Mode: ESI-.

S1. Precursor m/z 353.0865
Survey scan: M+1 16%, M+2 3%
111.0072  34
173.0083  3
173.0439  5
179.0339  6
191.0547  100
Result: Tentatively Chlorogenic Acid, O=C(C=Cc1ccc(O)c(O)c1)OC1CC(O)(C(=O)O)CC(O)C1O (C16H18O9, [M-H]-). Likely class: Cinnamic acids and derivatives. (p = 0.52). Observed at 8.9 min. CE 30.
Possible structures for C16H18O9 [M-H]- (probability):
- Chlorogenic Acid, O=C(C=Cc1ccc(O)c(O)c1)OC1CC(O)(C(=O)O)CC(O)C1O (0.52)
- 1-Caffeoylquinic acid, O=C(C=Cc1ccc(O)c(O)c1)OC1(C(=O)O)CC(O)C(O)C(O)C1 (0.05)
- Cryptochlorogenic acid, O=C(C=Cc1ccc(O)c(O)c1)OC1C(O)CC(O)(C(=O)O)CC1O (0.05)
- none of these (0.38)
Fragment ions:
- 111.0072: C5H3O3-
- 173.0439: C7H9O5-
- 179.0339: C9H7O4-
- 191.0547: C7H11O6-

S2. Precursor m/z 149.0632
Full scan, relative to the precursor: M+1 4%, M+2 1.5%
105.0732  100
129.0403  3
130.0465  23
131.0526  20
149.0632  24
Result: Ion formula probably C6H13O2S-. A better scan would help confirm this. (p = 0.75). Observed at 8.9 min. CE 30.
Fragment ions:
- 105.0732: C5H13S- loss of CO2
- 131.0526: C6H11OS- loss of H2O
- 149.0632: C6H13O2S- (precursor)

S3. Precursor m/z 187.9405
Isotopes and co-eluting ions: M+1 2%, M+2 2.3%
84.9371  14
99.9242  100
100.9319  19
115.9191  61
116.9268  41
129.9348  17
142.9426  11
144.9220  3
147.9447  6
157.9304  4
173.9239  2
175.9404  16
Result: Likely inorganic or metal-containing ion. (p = 0.80). Observed at 8.9 min. CE 30.

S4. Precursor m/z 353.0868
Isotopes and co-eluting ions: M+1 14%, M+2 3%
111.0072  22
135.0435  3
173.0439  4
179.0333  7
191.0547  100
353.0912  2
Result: Tentatively Chlorogenic Acid, O=C(C=Cc1ccc(O)c(O)c1)OC1CC(O)(C(=O)O)CC(O)C1O (C16H18O9, [M-H]-). Likely class: Cinnamic acids and derivatives. (p = 0.53). Observed at 8.9 min. CE 30.
Possible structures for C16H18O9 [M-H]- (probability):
- Chlorogenic Acid, O=C(C=Cc1ccc(O)c(O)c1)OC1CC(O)(C(=O)O)CC(O)C1O (0.53)
- 1-Caffeoylquinic acid, O=C(C=Cc1ccc(O)c(O)c1)OC1(C(=O)O)CC(O)C(O)C(O)C1 (0.05)
- Cryptochlorogenic acid, O=C(C=Cc1ccc(O)c(O)c1)OC1C(O)CC(O)(C(=O)O)CC1O (0.05)
- none of these (0.37)
Fragment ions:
- 111.0072: C5H3O3-
- 173.0439: C7H9O5-
- 179.0333: C9H7O4-
- 191.0547: C7H11O6-

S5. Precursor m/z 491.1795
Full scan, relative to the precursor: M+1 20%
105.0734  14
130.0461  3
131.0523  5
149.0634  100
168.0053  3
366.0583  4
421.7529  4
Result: No annotation. Observed at 8.9 min. CE 30.

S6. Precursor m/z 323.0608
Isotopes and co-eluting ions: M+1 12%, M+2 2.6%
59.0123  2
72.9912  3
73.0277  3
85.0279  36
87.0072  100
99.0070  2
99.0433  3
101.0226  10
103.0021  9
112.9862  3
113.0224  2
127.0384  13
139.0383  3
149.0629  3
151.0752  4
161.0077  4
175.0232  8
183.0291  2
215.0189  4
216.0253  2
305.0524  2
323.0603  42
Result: Likely formula C11H16O11 ([M-H]-, ion C11H15O11-). (p = 0.83). Observed at 8.9 min. CE 30.
Fragment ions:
- 85.0279: C4H5O2-
- 87.0072: C3H3O3-
- 101.0226: C4H5O3-
- 103.0021: C3H3O4-
- 127.0384: C6H7O3-
- 175.0232: C6H7O6-
- 323.0603: C11H15O11- (precursor)

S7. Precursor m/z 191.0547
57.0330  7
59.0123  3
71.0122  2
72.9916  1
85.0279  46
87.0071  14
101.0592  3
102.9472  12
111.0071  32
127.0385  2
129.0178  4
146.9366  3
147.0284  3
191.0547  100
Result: Likely Quinic acid, O=C(O)C1(O)CC(O)C(O)C(O)C1 (C7H12O6, [M-H]-). (p = 0.80) The spectrum may be mixed. Observed at 9.0 min. CE 30.
Possible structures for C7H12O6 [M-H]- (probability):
- Quinic acid, O=C(O)C1(O)CC(O)C(O)C(O)C1 (0.80)
- none of these (0.20)
Fragment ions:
- 57.0330: C3H5O-
- 59.0123: C2H3O2- acetate or sugar cross-ring ion
- 71.0122: C3H3O2-
- 85.0279: C4H5O2-
- 87.0071: C3H3O3-
- 101.0592: C5H9O2- loss of C2H2O4
- 111.0071: C5H3O3- loss of C2H8O3
- 127.0385: C6H7O3- loss of CH2O2 + H2O
- 129.0178: C5H5O4- loss of C2H6O2
- 147.0284: C5H7O5- loss of C2H4O
- 191.0547: C7H11O6- (precursor)

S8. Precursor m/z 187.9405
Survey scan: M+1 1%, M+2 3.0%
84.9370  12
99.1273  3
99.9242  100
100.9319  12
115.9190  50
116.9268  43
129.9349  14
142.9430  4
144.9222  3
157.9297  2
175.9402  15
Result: Likely inorganic or metal-containing ion. (p = 0.80). Observed at 9.0 min. CE 30.

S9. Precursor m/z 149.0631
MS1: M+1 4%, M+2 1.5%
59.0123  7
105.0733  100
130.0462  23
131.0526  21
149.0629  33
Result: Ion formula probably C6H13O2S-. A better scan would help confirm this. (p = 0.75). Observed at 9.0 min. CE 30.
Fragment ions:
- 59.0123: C2H3O2- loss of C4H10S
- 105.0733: C5H13S- loss of CO2
- 131.0526: C6H11OS- loss of H2O
- 149.0629: C6H13O2S- (precursor)

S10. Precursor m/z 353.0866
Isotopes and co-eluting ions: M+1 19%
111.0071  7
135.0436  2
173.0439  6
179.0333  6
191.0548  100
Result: Likely Chlorogenic Acid, O=C(C=Cc1ccc(O)c(O)c1)OC1CC(O)(C(=O)O)CC(O)C1O (C16H18O9, [M-H]-). Likely class: Organooxygen compounds. (p = 0.88). Observed at 9.0 min. CE 30.
Possible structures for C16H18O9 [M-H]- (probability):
- Chlorogenic Acid, O=C(C=Cc1ccc(O)c(O)c1)OC1CC(O)(C(=O)O)CC(O)C1O (0.88)
- none of these (0.12)
Fragment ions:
- 111.0071: C5H3O3-
- 173.0439: C7H9O5- (*C1CC(O)(C(=O)O)CC(O)C1O)
- 179.0333: C9H7O4- caffeate
- 191.0548: C7H11O6- quinate

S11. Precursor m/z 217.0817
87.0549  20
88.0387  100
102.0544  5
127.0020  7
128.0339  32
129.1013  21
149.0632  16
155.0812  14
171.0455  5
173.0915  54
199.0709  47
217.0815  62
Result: [M-H]- of C8H14N2O5; probably Alanine glutamate, CC(N)C(=O)NC(CCC(=O)O)C(=O)O or a near isomer. Likely class: Carboxylic acids and derivatives. (p = 0.75) The spectrum may be mixed. Observed at 9.0 min. CE 30.
Possible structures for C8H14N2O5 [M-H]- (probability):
- Alanine glutamate, CC(N)C(=O)NC(CCC(=O)O)C(=O)O (0.75)
- none of these (0.25)
Fragment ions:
- 87.0549: C3H7N2O-
- 88.0387: C3H6NO2-
- 102.0544: C4H8NO2-
- 127.0020: C5H3O4- loss of C3H10N2O
- 128.0339: C5H6NO3- loss of C3H7NO2
- 129.1013: C6H13N2O- loss of C2O4
- 155.0812: C7H11N2O2- loss of CH2O3
- 173.0915: C7H13N2O3- loss of CO2
- 199.0709: C8H11N2O4- loss of H2O
- 217.0815: C8H13N2O5- (precursor)

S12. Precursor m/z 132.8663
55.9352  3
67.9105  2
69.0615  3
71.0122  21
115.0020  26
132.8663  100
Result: Unknown. The spectrum may be mixed. Observed at 9.0 min. CE 30.

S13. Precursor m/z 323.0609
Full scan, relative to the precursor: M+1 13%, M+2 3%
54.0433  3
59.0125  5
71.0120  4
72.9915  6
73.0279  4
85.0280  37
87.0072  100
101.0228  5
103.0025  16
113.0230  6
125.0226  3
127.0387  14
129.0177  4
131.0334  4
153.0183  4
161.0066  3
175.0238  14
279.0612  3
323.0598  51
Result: Likely formula C11H16O11 ([M-H]-, ion C11H15O11-). (p = 0.83). Observed at 9.0 min. CE 30.
Fragment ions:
- 59.0125: C2H3O2-
- 72.9915: C2HO3-
- 73.0279: C3H5O2-
- 85.0280: C4H5O2-
- 87.0072: C3H3O3-
- 101.0228: C4H5O3-
- 103.0025: C3H3O4-
- 113.0230: C5H5O3-
- 127.0387: C6H7O3-
- 175.0238: C6H7O6-
- 323.0598: C11H15O11- (precursor)

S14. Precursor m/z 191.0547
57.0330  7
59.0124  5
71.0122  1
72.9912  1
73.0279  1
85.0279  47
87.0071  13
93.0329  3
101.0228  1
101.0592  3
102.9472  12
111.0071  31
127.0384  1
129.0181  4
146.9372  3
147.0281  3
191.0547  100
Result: Likely Quinic acid, O=C(O)C1(O)CC(O)C(O)C(O)C1 (C7H12O6, [M-H]-). (p = 0.80) The spectrum may be mixed. Observed at 9.0 min. CE 30.
Possible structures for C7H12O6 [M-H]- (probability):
- Quinic acid, O=C(O)C1(O)CC(O)C(O)C(O)C1 (0.80)
- none of these (0.20)
Fragment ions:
- 57.0330: C3H5O-
- 59.0124: C2H3O2- acetate or sugar cross-ring ion
- 85.0279: C4H5O2-
- 87.0071: C3H3O3-
- 93.0329: C6H5O- loss of CH6O5
- 101.0592: C5H9O2- loss of C2H2O4
- 111.0071: C5H3O3- loss of C2H8O3
- 129.0181: C5H5O4- loss of C2H6O2
- 147.0281: C5H7O5- loss of C2H4O
- 191.0547: C7H11O6- (precursor)

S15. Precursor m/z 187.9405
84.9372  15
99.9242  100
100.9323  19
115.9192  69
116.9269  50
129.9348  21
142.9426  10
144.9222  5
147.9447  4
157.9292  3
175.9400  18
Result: Likely inorganic or metal-containing ion. (p = 0.80). Observed at 9.0 min. CE 30.

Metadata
Organism or sample type: Homo sapiens
MS platform: Thermo Q Exactive Plus Orbitrap
Method: HILIC, negative mode
Time: time point 6
Material: jejunum lumen supernatant
This injection: factor: Time point 6
Title: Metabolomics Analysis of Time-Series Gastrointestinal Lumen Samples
